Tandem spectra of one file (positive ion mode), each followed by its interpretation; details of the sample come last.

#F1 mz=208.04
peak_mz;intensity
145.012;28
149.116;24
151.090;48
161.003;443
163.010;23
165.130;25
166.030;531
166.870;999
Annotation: Likely inorganic or metal-containing ion. A better scan would help confirm this. Estimated probability 0.78. tR 1077 s.

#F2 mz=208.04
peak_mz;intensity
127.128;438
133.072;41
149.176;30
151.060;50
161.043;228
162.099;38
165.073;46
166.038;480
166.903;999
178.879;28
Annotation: Likely inorganic or metal-containing ion. A better scan would help confirm this. Estimated probability 0.76. tR 1103 s.

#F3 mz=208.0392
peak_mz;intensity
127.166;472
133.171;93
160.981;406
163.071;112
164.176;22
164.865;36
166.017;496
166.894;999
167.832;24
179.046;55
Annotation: Likely inorganic or metal-containing ion. A better scan would help confirm this. Estimated probability 0.73. tR 1085 s.

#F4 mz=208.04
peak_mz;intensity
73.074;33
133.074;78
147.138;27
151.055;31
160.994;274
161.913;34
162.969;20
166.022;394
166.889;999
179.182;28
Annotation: Likely inorganic or metal-containing ion. A better scan would help confirm this. Estimated probability 0.78. tR 1084 s.

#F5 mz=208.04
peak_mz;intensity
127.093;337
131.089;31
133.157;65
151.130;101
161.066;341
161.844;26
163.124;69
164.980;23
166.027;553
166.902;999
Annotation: Likely inorganic or metal-containing ion. A better scan would help confirm this. Estimated probability 0.78. tR 1073 s.

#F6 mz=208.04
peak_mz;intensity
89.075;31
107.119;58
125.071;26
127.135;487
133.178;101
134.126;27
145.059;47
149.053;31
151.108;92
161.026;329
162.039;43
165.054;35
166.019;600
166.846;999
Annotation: Likely inorganic or metal-containing ion. A better scan would help confirm this. Estimated probability 0.78. tR 1098 s.

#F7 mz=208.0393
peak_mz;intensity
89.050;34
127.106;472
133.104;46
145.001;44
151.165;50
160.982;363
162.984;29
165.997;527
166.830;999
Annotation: Likely inorganic or metal-containing ion. A better scan would help confirm this. Estimated probability 0.76. tR 1082 s.

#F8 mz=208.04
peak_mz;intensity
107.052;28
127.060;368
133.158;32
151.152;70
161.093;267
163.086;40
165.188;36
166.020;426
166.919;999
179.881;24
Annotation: Likely inorganic or metal-containing ion. A better scan would help confirm this. Estimated probability 0.73. tR 1088 s.

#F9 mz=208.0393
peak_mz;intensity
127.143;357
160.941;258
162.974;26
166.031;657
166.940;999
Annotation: Likely inorganic or metal-containing ion. A better scan would help confirm this. Estimated probability 0.74. tR 1092 s.

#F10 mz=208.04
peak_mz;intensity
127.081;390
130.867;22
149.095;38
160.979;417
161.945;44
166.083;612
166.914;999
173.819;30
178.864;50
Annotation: Likely inorganic or metal-containing ion. A better scan would help confirm this. Estimated probability 0.78. tR 1090 s.

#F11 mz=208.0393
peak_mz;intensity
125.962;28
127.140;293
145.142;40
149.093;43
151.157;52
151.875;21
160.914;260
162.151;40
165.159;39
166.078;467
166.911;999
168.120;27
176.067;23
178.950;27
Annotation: Likely inorganic or metal-containing ion. A better scan would help confirm this. Estimated probability 0.77. tR 1097 s.

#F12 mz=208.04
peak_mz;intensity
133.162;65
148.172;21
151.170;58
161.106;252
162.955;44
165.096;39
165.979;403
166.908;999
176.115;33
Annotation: Likely inorganic or metal-containing ion. A better scan would help confirm this. Estimated probability 0.78. tR 1093 s.

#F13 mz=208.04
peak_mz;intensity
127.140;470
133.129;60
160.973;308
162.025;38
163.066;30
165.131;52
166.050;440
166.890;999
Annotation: Likely inorganic or metal-containing ion. Estimated probability 0.80. tR 1091 s.

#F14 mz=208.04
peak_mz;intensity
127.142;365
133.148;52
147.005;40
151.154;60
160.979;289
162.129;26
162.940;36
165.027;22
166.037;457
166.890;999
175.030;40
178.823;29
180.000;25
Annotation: Likely inorganic or metal-containing ion. A better scan would help confirm this. Estimated probability 0.78. tR 1074 s.

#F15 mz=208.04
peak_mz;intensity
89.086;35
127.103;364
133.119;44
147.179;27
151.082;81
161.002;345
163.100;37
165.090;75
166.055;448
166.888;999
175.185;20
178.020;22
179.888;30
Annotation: Likely inorganic or metal-containing ion. A better scan would help confirm this. Estimated probability 0.78. tR 1100 s.

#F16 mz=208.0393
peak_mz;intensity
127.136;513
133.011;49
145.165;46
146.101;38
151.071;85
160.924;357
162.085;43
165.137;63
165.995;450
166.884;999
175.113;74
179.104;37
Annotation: Likely inorganic or metal-containing ion. A better scan would help confirm this. Estimated probability 0.78. tR 1078 s.

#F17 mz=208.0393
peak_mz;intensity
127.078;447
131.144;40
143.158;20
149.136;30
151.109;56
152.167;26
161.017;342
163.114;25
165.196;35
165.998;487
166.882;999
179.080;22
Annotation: Likely inorganic or metal-containing ion. A better scan would help confirm this. Estimated probability 0.78. tR 1105 s.

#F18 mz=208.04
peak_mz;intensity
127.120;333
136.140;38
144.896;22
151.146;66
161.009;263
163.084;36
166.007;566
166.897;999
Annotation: Likely inorganic or metal-containing ion. A better scan would help confirm this. Estimated probability 0.78. tR 1104 s.

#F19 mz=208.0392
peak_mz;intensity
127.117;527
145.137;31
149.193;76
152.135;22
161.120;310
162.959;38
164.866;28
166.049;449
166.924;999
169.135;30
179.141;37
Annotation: Likely inorganic or metal-containing ion. A better scan would help confirm this. Estimated probability 0.78. tR 1079 s.

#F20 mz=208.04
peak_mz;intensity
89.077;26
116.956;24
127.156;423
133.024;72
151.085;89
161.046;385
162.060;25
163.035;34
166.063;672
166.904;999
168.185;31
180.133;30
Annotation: Likely inorganic or metal-containing ion. A better scan would help confirm this. Estimated probability 0.78. tR 1080 s.

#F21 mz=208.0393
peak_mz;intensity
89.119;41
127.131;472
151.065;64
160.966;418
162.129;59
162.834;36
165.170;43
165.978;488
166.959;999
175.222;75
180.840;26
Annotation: Likely inorganic or metal-containing ion. A better scan would help confirm this. Estimated probability 0.76. tR 1094 s.

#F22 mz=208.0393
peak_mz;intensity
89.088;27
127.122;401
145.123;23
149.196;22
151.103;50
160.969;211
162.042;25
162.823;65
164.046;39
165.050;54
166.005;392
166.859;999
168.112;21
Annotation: Likely inorganic or metal-containing ion. A better scan would help confirm this. Estimated probability 0.78. tR 1099 s.

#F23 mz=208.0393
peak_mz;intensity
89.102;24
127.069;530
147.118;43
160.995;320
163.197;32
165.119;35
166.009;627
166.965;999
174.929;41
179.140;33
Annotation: Likely inorganic or metal-containing ion. A better scan would help confirm this. Estimated probability 0.78. tR 1086 s.

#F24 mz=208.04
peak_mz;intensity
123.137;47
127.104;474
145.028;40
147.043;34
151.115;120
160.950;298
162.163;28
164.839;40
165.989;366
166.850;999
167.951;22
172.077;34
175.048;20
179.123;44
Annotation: Likely inorganic or metal-containing ion. A better scan would help confirm this. Estimated probability 0.78. tR 1081 s.

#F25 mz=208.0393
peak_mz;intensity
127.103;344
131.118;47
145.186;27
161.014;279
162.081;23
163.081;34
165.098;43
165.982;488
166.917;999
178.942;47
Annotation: Likely inorganic or metal-containing ion. A better scan would help confirm this. Estimated probability 0.78. tR 1106 s.

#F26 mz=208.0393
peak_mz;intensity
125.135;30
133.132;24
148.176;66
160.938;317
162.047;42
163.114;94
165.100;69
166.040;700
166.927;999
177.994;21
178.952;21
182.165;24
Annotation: Likely inorganic or metal-containing ion. A better scan would help confirm this. Estimated probability 0.78. tR 1095 s.

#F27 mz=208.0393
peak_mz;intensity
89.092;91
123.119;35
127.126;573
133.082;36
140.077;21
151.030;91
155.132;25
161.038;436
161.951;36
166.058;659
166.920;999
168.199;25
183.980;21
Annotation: Likely inorganic or metal-containing ion. A better scan would help confirm this. Estimated probability 0.78. tR 1087 s.

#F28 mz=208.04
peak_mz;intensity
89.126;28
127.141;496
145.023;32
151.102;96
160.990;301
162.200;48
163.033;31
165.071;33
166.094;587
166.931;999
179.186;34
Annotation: Likely inorganic or metal-containing ion. A better scan would help confirm this. Estimated probability 0.76. tR 1107 s.

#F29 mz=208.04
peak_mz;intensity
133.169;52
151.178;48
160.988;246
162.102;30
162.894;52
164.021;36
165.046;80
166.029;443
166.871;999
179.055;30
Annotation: Likely inorganic or metal-containing ion. A better scan would help confirm this. Estimated probability 0.78. tR 1075 s.

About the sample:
Source: Thalassiosira pseudonana
MS platform: Thermo Scientific LTQ FT Ultra
Preparation in this study: Extracts reconstituted in 90:10 water:acetonitrile; reverse-phase Synergi Fusion-RP column; LTQ FT Ultra, ESI positive, m/z 100-1000.
This injection: extract: 90:10 water:acetonitrile; method: reverse phase LC, LTQ FT Ultra, ESI positive
Title: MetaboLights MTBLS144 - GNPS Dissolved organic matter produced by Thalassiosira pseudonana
